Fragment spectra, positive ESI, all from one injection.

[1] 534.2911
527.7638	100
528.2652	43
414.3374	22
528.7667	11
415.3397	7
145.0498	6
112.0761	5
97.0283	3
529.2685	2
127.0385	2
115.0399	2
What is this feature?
Ion formula probably C25H44NO11+. Some main peaks are unassigned, so the spectrum may be mixed. RT = 4.1 min

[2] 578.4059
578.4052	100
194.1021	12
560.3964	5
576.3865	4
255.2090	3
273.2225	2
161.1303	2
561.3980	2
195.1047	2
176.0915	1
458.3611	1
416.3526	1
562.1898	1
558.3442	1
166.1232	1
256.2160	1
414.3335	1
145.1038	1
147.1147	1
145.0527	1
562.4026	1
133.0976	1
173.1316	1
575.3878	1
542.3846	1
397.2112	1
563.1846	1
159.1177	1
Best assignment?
Precursor loses H2O to 560.3964. Likely formula C33H55NO7 ([M+H]+, ion C33H56NO7+). Confidence 0.76. RT = 4.1 min.
Chance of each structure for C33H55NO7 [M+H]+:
Capsicastrine, CC1CCC(C(C)C2C(O)CC3C4CC=C5CC(OC6OC(CO)C(O)C(O)C6O)CCC5(C)C4CCC32C)NC1 0.23
CC1CCC2(NC1)OC1CC3C4CCC5CC(OC6OC(CO)C(O)C(O)C6O)CCC5(C)C4CCC3(C)C1C2C 0.23
other 0.54

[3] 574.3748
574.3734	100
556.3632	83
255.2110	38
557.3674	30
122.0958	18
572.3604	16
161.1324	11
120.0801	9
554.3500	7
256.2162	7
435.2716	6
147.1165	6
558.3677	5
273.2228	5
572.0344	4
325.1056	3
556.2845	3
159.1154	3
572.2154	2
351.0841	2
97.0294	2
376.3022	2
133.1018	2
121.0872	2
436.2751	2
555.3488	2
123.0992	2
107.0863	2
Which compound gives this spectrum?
Precursor loses H2O to 556.3632. By mass alone: 161.1324 C12H17+, 147.1165 C11H15+. RT = 4.2 min

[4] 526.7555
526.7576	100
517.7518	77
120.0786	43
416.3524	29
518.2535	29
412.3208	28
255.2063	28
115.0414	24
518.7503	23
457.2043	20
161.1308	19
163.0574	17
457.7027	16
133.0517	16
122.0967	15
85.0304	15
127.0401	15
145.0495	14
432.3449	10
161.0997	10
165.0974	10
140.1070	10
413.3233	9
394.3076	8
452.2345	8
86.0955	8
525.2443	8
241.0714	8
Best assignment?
By mass alone: 140.1070 C8H14NO+, 122.0967 C8H12N+. RT = 4.2 min

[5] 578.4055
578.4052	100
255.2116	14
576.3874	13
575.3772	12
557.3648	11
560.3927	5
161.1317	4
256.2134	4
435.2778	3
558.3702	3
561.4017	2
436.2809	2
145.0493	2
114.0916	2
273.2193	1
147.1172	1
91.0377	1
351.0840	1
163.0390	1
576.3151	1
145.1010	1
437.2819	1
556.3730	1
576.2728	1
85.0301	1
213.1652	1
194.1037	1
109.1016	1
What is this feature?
Ion formula probably C33H56NO7+. RT = 4.3 min

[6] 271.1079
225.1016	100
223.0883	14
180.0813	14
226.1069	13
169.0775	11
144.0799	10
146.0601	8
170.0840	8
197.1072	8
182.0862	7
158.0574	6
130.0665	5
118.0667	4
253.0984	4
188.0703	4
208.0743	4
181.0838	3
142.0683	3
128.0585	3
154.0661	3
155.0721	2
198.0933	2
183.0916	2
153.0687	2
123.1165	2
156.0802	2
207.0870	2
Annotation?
Precursor loses CH2O2 to 225.1016. Ion formula probably C15H15N2O3+. The call may need more than this one scan. Confidence 0.67. RT = 4.3 min.
Chance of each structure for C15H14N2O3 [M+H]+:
Cuscutamine, O=C(O)C1Cc2c([nH]c3ccccc23)C2CCC(=O)N12 0.21
O=C(O)C1c2[nH]c3ccccc3c2C2CCCN1C2=O 0.04
other 0.75

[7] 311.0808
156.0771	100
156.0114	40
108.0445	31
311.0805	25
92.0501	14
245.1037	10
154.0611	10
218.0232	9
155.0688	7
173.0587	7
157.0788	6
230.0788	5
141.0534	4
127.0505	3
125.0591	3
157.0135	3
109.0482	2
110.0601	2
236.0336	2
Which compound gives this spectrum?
Likely Sulfadimethoxine, COc1cc(NS(=O)(=O)c2ccc(N)cc2)nc(OC)n1 (C12H14N4O4S, [M+H]+). Confidence 0.79. RT = 4.3 min.
Chance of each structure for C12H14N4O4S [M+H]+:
Sulfadimethoxine, COc1cc(NS(=O)(=O)c2ccc(N)cc2)nc(OC)n1 0.79
sulphamoprine, COc1cc(OC)nc(NS(=O)(=O)c2ccc(N)cc2)n1 0.09
Sulfadoxine, COc1ncnc(NS(=O)(=O)c2ccc(N)cc2)c1OC 0.05
other 0.07

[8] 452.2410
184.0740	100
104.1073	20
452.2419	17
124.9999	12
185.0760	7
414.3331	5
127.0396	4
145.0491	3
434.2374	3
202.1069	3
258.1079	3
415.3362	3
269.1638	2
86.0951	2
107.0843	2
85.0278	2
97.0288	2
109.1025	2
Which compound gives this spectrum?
Tentatively the lipid LPC 12:2;O (C20H38NO8P, [M+H]+). Confidence 0.78. RT = 4.5 min

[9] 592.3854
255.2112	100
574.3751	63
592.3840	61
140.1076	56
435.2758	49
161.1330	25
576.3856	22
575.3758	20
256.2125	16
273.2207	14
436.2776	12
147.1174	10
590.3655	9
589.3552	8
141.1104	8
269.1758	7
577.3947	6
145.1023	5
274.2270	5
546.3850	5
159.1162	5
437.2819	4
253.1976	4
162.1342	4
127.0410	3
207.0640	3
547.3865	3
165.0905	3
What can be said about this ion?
Precursor loses H2O to 574.3751. Likely formula C33H53NO8 ([M+H]+, ion C33H54NO8+). Likely class: Steroids and steroid derivatives. Confidence 0.89. RT = 4.5 min

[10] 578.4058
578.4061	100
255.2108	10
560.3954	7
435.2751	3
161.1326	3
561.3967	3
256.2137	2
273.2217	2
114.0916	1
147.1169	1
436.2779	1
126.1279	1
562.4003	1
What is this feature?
Precursor loses H2O to 560.3954. Likely CC1CCC2(NC1)OC1CC3C4CCC5CC(OC6OC(CO)C(O)C(O)C6O)CCC5(C)C4CCC3(C)C1C2C or a close isomer (C33H55NO7, [M+H]+). Confidence 0.71. RT = 4.5 min.
Chance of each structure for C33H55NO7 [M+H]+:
CC1CCC2(NC1)OC1CC3C4CCC5CC(OC6OC(CO)C(O)C(O)C6O)CCC5(C)C4CCC3(C)C1C2C 0.71
other 0.29

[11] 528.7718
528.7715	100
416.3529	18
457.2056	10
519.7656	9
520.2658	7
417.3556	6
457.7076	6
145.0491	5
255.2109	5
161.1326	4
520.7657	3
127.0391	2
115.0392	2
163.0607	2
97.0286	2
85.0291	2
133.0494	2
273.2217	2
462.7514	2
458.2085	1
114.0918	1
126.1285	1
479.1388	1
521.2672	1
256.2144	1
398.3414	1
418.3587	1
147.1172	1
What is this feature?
By mass alone: 161.1326 C12H17+, 127.0391 C6H7O3+, 115.0392 C5H7O3+, 97.0286 C5H5O2+, 85.0291 C4H5O2+. RT = 4.5 min

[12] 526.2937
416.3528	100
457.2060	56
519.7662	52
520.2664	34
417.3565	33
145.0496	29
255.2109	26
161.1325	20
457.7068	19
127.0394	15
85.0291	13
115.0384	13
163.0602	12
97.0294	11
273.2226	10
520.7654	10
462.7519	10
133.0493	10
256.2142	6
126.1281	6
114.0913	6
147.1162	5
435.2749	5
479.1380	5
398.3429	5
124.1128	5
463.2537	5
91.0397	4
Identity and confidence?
By mass alone: 161.1325 C12H17+, 145.0496 C6H9O4+, 127.0394 C6H7O3+, 115.0384 C5H7O3+, 85.0291 C4H5O2+. RT = 4.5 min

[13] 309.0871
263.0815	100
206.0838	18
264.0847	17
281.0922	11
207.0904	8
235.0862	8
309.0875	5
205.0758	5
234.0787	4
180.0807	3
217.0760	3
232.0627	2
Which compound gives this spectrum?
Precursor loses CO to 281.0922, CH2O2 to 263.0815. Likely Flazin, O=C(O)c1cc2c([nH]c3ccccc32)c(-c2ccc(CO)o2)n1 (C17H12N2O4, [M+H]+). Likely class: Harmala alkaloids. Confidence 0.81. RT = 4.6 min.
Chance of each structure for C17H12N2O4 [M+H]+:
Flazin, O=C(O)c1cc2c([nH]c3ccccc32)c(-c2ccc(CO)o2)n1 0.81
other 0.19

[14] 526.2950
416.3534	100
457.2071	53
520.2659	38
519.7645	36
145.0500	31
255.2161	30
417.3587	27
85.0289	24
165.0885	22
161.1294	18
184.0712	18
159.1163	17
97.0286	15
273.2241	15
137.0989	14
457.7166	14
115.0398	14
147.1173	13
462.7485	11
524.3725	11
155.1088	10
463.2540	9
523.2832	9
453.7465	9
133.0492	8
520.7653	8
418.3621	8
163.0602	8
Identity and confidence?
By mass alone: 163.0602 C6H11O5+, 147.1173 C11H15+, 145.0500 C6H9O4+, 97.0286 C5H5O2+, 85.0289 C4H5O2+. RT = 4.6 min

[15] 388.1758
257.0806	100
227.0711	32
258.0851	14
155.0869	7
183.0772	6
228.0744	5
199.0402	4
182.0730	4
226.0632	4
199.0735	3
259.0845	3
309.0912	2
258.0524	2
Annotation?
Likely formula C21H22O6 ([M+NH4]+, ion C21H26NO6+). Confidence 0.85. RT = 4.7 min

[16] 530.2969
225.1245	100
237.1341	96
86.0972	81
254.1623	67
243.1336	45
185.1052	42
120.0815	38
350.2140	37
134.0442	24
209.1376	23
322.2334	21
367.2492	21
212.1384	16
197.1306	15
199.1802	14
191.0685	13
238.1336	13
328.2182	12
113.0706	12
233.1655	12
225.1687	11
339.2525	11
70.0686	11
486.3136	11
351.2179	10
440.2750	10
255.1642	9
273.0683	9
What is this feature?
By mass alone: 120.0815 C8H10N+, 113.0706 C5H9N2O+. Commonly read as 120.0815 (phenylalanine immonium), though other structures fit. RT = 4.9 min

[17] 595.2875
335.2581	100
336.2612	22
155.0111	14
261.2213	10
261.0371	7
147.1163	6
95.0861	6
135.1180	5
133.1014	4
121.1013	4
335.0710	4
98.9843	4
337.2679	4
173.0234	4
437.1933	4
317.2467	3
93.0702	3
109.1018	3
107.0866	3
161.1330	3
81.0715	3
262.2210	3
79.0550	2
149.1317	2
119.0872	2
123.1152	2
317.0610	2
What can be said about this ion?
Likely the lipid LPI 18:3 (C27H47O12P, [M+H]+). Confidence 0.78. RT = 6.3 min

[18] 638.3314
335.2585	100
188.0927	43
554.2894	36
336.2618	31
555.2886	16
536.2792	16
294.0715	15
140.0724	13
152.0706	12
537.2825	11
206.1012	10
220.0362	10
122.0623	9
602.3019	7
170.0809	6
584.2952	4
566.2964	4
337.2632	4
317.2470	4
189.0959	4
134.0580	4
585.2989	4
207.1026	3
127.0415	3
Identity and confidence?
Tentatively Hexosyl LPE 18:3, CCC=CCC=CCC=CCCCCCCCC(=O)OC(CO)COP(=O)(O)OCCNC1OC(CO)C(O)C(O)C1O or a related isomer (C29H52NO12P, [M+H]+). Likely class: Glycerophospholipids. Confidence 0.57. RT = 6.4 min.
Chance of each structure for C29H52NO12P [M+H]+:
Hexosyl LPE 18:3, CCC=CCC=CCC=CCCCCCCCC(=O)OC(CO)COP(=O)(O)OCCNC1OC(CO)C(O)C(O)C1O 0.19
CCC=CCC=CCC=CCCCCCCCC(=O)OCC(O)COP(=O)(O)OCCNCC1(O)OCC(O)C(O)C1O (in silico) 0.07
CCC=CCC=CCC=CCCCCCCCC(=O)OC(CO)COP(=O)(O)OCCNCC1(O)OCC(O)C(O)C1O (in silico) 0.04
other 0.70

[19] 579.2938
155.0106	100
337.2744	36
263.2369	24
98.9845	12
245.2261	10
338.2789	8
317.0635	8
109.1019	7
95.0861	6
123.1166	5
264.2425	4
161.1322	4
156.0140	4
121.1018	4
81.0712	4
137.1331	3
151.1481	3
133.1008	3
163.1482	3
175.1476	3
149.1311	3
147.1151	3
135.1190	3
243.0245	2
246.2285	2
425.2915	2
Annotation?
Ion formula probably C27H48O11P+. Likely class: Glycerophospholipids. Confidence 0.80. RT = 6.5 min

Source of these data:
Source given for the study: food metagenome
Instrument: maXis
This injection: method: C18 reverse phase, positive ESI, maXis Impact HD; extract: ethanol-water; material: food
Title: GFOP - Food - Plate1-26;28
Keywords: Food, Global FoodOmics, GFOP, Beverage
